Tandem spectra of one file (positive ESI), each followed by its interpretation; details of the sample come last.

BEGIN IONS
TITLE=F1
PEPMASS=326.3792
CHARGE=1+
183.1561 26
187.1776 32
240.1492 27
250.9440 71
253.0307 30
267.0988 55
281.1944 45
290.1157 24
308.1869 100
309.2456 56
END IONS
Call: Best ion formula, uncertain: C22H48N+. Much of the strong signal is not assigned to this ion. Eluted at 683 s.

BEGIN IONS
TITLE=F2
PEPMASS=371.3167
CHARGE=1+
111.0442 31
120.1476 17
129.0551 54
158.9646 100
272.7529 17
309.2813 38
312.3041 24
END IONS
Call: Ion formula C22H43O4+; adduct and structure open. This scan alone may not settle the call. Eluted at 676 s.

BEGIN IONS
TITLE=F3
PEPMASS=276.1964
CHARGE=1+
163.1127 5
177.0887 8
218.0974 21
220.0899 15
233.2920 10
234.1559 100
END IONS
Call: Best ion formula, uncertain: C17H26NO2+. This scan alone may not settle the call. Much of the strong signal is not assigned to this ion. Eluted at 675 s.

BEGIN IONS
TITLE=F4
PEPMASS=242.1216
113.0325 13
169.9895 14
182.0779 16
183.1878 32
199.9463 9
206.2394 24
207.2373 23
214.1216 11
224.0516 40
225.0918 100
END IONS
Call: Best ion formula, uncertain: C12H20NO2S+. Much of the strong signal is not assigned to this ion. Eluted at 681 s.

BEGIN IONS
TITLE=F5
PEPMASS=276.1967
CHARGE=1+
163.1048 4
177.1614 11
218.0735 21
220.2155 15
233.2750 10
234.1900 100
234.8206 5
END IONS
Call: Best ion formula, uncertain: C17H26NO2+. Much of the strong signal is not assigned to this ion. Eluted at 687 s.

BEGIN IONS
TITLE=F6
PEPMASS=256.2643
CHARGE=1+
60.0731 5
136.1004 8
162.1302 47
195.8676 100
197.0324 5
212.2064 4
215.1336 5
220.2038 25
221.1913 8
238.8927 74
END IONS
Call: Best ion formula, uncertain: C16H34NO+. May be an in-source fragment. Much of the strong signal is not assigned to this ion. Eluted at 662 s.

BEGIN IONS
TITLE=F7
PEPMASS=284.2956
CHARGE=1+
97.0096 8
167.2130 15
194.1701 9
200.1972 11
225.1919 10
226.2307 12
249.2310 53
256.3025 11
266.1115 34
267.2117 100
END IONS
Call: Best ion formula, uncertain: C18H38NO+. Much of the strong signal is not assigned to this ion. Eluted at 678 s.

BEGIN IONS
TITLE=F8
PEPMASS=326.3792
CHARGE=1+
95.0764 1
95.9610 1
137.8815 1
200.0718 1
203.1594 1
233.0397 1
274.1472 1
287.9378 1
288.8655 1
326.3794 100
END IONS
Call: Best ion formula, uncertain: C22H48N+. Eluted at 683 s.

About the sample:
Organism: Homo sapiens
MS platform: LTQ Orbitrap Velos
Preparation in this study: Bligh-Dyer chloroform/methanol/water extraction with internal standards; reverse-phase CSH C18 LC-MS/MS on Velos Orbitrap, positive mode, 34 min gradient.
Treatment: SARS-CoV-2 infection (USA-WA1/2020)
Strain: HEK293T-ACE2
Material: cells
Dataset: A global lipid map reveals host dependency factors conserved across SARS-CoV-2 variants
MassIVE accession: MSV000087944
